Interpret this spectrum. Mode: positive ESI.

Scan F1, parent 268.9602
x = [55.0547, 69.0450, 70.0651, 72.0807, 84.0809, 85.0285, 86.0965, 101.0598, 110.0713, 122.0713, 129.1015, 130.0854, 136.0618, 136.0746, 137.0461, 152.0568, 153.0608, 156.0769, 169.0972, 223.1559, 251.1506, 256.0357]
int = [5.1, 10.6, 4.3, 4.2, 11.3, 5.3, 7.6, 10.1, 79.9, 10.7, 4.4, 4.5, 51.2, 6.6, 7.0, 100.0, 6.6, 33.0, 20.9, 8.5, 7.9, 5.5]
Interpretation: Small ions: 85.0285 C4H5O2+, 55.0547 C4H7+. No confident formula. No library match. Eluted at 0.3 min.

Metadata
Organism or sample type: Rattus norvegicus
MS platform: maXis
Run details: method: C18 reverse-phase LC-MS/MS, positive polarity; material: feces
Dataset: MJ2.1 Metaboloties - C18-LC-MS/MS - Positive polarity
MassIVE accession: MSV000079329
